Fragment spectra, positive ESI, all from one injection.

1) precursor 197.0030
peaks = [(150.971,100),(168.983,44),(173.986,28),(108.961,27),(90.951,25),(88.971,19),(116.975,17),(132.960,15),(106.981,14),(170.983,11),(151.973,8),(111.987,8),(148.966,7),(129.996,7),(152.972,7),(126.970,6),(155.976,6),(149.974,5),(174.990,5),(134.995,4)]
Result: Likely inorganic or metal-containing ion. RT 0.9 min.

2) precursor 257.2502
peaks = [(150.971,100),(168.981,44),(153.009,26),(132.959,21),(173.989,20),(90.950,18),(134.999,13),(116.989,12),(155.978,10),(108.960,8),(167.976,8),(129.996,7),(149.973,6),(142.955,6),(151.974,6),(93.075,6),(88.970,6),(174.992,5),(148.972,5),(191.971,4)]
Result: Likely inorganic or metal-containing ion. RT 0.9 min.

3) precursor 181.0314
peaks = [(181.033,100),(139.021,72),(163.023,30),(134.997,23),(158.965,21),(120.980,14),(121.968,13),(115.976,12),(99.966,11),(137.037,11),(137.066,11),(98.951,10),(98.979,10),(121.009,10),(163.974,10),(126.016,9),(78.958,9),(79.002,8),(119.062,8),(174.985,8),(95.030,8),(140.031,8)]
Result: Mass differences fit C2H2O to 139.021, C2H4O2 to 121.009, C3H2O3 to 95.030. Formula: undetermined. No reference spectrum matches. RT 0.9 min.

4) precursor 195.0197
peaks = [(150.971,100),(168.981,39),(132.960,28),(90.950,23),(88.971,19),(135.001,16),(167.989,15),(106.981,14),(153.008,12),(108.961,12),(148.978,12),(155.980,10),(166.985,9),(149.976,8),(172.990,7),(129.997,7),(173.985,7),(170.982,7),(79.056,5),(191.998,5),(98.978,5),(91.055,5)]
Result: Likely inorganic or metal-containing ion. RT 0.9 min.

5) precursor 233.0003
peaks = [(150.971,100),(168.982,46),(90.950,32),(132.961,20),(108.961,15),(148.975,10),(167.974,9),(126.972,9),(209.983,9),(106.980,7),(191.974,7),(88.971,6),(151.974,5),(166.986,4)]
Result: Likely inorganic or metal-containing ion. RT 0.9 min.

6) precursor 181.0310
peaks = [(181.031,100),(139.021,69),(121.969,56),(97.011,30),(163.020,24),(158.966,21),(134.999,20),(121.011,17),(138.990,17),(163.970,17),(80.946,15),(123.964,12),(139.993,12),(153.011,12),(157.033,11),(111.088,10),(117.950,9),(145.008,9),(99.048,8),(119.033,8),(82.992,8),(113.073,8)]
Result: Mass differences fit H2O to 163.020, C2H2O to 139.021, C2H4O2 to 121.011. Formula: undetermined. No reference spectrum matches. RT 0.9 min.

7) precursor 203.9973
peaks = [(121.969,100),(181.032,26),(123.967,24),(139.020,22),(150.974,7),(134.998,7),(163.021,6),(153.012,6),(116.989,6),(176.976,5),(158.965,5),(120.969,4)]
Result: Formula candidates: C8H8Cl2NO+ (score 0.37, explains 45%). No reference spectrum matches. RT 0.9 min.

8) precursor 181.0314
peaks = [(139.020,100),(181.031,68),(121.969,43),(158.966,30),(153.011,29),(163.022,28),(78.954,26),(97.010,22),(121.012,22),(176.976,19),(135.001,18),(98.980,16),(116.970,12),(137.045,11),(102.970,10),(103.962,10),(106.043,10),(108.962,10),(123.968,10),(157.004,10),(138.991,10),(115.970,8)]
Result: Mass differences fit H2O to 163.022, C2H2O to 139.020, C2H4O2 to 121.012. Formula: undetermined. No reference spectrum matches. RT 1.0 min.

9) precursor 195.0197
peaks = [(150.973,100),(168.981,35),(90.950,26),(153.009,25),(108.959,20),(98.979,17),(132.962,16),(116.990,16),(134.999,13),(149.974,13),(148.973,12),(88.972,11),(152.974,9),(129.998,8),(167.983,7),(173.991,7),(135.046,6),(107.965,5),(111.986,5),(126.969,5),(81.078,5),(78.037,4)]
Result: Likely inorganic or metal-containing ion. RT 1.0 min.

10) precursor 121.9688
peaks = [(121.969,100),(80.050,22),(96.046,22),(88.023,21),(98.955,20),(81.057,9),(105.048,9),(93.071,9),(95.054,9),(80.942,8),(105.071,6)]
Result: Formula: undetermined. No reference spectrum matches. RT 1.0 min.

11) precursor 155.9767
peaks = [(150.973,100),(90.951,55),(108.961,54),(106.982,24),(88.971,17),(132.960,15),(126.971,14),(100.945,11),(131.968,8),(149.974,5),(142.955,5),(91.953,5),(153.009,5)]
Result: Likely inorganic or metal-containing ion. RT 1.0 min.

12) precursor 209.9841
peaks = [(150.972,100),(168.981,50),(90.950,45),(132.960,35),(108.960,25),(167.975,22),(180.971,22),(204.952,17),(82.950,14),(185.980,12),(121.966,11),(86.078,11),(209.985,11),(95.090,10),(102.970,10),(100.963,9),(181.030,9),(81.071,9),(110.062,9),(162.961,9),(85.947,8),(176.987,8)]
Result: Mass differences fit C2H2O to 167.975. Formula: undetermined. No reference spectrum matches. RT 1.0 min.

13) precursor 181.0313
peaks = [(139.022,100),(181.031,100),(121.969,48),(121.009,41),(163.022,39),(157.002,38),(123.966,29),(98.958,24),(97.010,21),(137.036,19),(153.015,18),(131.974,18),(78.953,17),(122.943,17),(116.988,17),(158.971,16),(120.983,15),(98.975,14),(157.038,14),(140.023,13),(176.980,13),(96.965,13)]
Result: Mass differences fit H2O to 163.022, C2H2O to 139.022, C2H4O2 to 121.009. Formula: undetermined. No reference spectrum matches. RT 1.0 min.

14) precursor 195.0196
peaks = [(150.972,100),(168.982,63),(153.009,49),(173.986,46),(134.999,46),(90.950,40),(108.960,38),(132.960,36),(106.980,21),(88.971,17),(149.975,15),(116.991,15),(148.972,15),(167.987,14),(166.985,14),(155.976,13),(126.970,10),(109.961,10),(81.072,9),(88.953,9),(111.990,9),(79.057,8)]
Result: Likely inorganic or metal-containing ion. RT 1.0 min.

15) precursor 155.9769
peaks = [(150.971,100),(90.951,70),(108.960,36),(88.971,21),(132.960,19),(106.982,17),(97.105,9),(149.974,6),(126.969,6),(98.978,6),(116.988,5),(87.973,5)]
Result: Likely inorganic or metal-containing ion. RT 1.0 min.

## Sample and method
Organisms in the study include: Mus musculus, Leishmania major
Mass spectrometer: maXis
Study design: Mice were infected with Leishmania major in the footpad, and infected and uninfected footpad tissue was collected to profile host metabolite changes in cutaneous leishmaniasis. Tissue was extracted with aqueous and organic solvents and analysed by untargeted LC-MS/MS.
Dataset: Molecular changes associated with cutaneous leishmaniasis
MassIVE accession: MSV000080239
